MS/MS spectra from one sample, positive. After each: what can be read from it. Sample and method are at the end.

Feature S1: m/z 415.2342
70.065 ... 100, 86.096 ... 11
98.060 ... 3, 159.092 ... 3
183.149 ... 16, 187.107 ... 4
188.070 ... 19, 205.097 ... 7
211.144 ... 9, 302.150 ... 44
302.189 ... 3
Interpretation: [M+H]+ of C22H30N4O4; a weak lead is CCC(C)C(N)C(=O)N1CCCC1C(=O)NC(Cc1c[nH]c2ccccc12)C(=O)O or something close to it. Likely class: Carboxylic acids and derivatives. Estimated probability 0.52. Elutes at 4.7 min.
Peaks:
- 70.065: C4H8N+
- 86.096: C5H12N+
- 183.149: C10H19N2O+
- 187.107: C8H15N2O3+
- 188.070: C11H10NO2+
- 205.097: C11H13N2O2+
- 211.144: C11H19N2O2+
- 302.150: C16H20N3O3+
Structure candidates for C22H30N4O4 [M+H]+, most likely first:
- CC(C)CC(N)C(=O)N1CCCC1C(=O)NC(Cc1c[nH]c2ccccc12)C(=O)O (17%)
- CCC(C)C(N)C(=O)N1CCCC1C(=O)NC(Cc1c[nH]c2ccccc12)C(=O)O (6%)
- something else (77%)

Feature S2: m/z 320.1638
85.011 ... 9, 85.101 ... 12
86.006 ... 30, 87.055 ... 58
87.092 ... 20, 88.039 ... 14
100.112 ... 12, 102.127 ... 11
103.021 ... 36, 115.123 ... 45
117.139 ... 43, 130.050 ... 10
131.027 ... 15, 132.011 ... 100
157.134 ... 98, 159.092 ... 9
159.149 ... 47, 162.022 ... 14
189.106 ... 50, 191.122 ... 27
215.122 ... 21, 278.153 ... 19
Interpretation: Likely formula C13H25N3O4S ([M+H]+, ion C13H26N3O4S+). Estimated probability 0.80. Elutes at 4.7 min.
Peaks:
- 85.011: C4H5S+
- 85.101: C6H13+
- 86.006: C3H4NS+
- 87.055: C3H7N2O+
- 87.092: C4H11N2+
- 88.039: C3H6NO2+
- 100.112: C6H14N+
- 102.127: C6H16N+
- 103.021: C4H7OS+
- 115.123: C6H15N2+
- 117.139: C6H17N2+
- 130.050: C5H8NO3+
- 131.027: C4H7N2OS+
- 132.011: C4H6NO2S+
- 157.134: C8H17N2O+
- 159.092: C10H11N2+
- 159.149: C8H19N2O+
- 162.022: C5H8NO3S+
- 189.106: C8H17N2OS+
- 191.122: C8H19N2OS+
- 215.122: C10H19N2OS+
- 278.153: C11H24N3O3S+ (loss of C2H2O)

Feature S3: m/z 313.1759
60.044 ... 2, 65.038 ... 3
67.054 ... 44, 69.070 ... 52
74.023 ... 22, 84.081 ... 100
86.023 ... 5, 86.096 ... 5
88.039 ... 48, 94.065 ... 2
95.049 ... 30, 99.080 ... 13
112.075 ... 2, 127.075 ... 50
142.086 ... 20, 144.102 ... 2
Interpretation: Likely formula C15H24N2O5 ([M+H]+, ion C15H25N2O5+). Likely class: Carboxylic acids and derivatives. Estimated probability 0.73. Elutes at 4.8 min.
Peaks:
- 67.054: C5H7+
- 69.070: C5H9+
- 74.023: C2H4NO2+
- 84.081: C5H10N+
- 86.023: C3H4NO2+
- 86.096: C5H12N+
- 88.039: C3H6NO2+
- 95.049: C6H7O+
- 99.080: C6H11O+
- 127.075: C7H11O2+
- 142.086: C7H12NO2+

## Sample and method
Organism: Amycolatopsis japonicum
MS platform: Orbitrap ID-X
Preparation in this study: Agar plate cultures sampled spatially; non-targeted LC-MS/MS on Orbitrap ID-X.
Setting: agar plate
Dataset: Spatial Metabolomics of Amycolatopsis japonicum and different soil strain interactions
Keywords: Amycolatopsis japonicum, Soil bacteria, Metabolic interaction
